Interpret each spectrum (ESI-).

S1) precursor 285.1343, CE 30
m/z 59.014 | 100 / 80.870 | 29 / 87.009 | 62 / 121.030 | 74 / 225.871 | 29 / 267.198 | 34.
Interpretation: Assigned ions: 121.030 C7H5O2-, 87.009 C3H3O3-, 59.014 C2H3O2-. Best ion formula, uncertain: C14H21O6-. Confidence 0.57. The spectrum may be mixed. Elutes at 809 s.

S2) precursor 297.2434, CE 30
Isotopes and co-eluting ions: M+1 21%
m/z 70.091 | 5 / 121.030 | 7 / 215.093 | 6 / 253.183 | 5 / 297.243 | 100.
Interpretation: Best ion formula, uncertain: C18H33O3-. This scan alone may not settle the call. Elutes at 810 s.

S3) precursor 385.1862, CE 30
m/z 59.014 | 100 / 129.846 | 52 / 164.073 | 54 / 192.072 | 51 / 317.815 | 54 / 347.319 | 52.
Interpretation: Composition C19H29O8-; not identified further. This scan alone may not settle the call. Much of the strong signal is not assigned to this ion. The spectrum may be mixed. Elutes at 810 s.

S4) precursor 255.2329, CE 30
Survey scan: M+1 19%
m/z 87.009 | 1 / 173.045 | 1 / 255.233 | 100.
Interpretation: Best ion formula, uncertain: C16H31O2-. This scan alone may not settle the call. Elutes at 810 s.

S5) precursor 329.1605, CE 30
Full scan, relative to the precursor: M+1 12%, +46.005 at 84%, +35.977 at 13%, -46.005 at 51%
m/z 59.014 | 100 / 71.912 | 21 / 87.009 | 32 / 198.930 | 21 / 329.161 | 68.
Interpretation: Peaks explained: 87.009 C3H3O3-, 59.014 C2H3O2-. Best ion formula, uncertain: C16H25O7-. Confidence 0.54. Elutes at 810 s.

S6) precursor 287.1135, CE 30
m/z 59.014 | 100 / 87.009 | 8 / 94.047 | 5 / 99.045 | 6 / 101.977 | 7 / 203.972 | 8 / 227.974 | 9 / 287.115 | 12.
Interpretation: Peaks explained: 99.045 C5H7O2-, 87.009 C3H3O3-, 59.014 C2H3O2-. Best ion formula, uncertain: C13H19O7-. Confidence 0.56. The spectrum may be mixed. Elutes at 810 s.

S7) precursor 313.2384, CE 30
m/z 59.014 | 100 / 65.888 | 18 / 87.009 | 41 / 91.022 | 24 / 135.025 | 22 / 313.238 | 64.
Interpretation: Fragment formulas: 87.009 C3H3O3-, 59.014 C2H3O2-. Best ion formula, uncertain: C18H33O4-. Confidence 0.85. The spectrum may be mixed. Elutes at 809 s.

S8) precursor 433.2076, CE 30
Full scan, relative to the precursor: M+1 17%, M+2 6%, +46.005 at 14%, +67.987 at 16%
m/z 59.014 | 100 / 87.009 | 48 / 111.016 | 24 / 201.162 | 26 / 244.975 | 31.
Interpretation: Assigned ions: 87.009 C3H3O3-, 59.014 C2H3O2-. Best ion formula, uncertain: C20H33O10-. Confidence 0.55. Elutes at 810 s.

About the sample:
Source: Caenorhabditis elegans
Mass spectrometer: Thermo Orbitrap ID-X Tribrid
Study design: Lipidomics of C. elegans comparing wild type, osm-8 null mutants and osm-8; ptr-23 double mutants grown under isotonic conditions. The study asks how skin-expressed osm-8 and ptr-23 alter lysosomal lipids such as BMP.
Medium: NGM plates with OP50, 51 mM NaCl
Material: whole worms (day 1 adults)
Time: day 1 adult
Genotype: osm-8(dr170) mutant
Method: negative mode lipidomics, C18
Data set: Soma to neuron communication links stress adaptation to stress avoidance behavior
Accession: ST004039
